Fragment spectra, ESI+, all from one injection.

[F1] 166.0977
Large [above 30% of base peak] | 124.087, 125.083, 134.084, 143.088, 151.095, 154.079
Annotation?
Ion formula probably C8H12N3O+. This ion alone may not settle the call. The spectrum may be mixed. Observed at 717 s. Collision energy 15.

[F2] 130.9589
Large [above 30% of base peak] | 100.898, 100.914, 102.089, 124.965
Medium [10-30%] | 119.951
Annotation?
Reads as inorganic or metal-containing ion. A better scan would help confirm this. (p = 0.78) The spectrum may be mixed. Observed at 813 s. Collision energy 15.

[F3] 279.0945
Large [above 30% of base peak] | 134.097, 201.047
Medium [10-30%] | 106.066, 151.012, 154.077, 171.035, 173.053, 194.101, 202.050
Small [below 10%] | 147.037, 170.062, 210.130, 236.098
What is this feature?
[M+H]+ of C18H15OP; best candidate, uncertain: Triphenylphosphine oxide, O=P(c1ccccc1)(c1ccccc1)c1ccccc1. A better scan would help confirm this. (p = 0.58) The spectrum may be mixed. Observed at 662 s. Collision energy 15.
Ranked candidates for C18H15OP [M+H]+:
- Triphenylphosphine oxide, O=P(c1ccccc1)(c1ccccc1)c1ccccc1 (58%)
- none of these (42%)
Peaks:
- 201.047 = C12H10OP+ loss of C6H6

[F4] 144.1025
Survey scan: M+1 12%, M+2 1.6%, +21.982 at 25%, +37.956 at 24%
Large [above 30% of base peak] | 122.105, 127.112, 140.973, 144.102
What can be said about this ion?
Ion formula probably C7H14NO2+. Much of the strong signal is not assigned to this ion. Observed at 900 s. Collision energy 15.

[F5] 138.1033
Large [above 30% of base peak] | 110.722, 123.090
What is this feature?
Ion formula probably C7H12N3+. A better scan would help confirm this. The spectrum may be mixed. Observed at 678 s. Collision energy 15.

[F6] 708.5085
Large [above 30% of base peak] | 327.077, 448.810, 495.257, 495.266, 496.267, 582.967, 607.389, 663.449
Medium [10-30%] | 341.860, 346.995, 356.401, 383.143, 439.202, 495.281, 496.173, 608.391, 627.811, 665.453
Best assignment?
Losses from the precursor: C2H7N to 663.449. Observed at 786 s. Collision energy 15.

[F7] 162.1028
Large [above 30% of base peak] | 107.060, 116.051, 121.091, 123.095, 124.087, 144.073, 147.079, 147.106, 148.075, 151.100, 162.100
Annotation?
Ion formula probably C9H12N3+. A better scan would help confirm this. Much of the strong signal is not assigned to this ion. The spectrum may be mixed. Observed at 696 s. Collision energy 15.

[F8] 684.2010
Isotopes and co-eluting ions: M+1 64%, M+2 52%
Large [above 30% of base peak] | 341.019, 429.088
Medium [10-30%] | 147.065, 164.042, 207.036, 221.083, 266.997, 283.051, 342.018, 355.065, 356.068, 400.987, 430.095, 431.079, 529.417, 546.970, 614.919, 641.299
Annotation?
Reads as siloxane background ion. A better scan would help confirm this. (p = 0.93). Observed at 777 s. Collision energy 15.

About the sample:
Acquired on: Waters SYNAPT G2-S
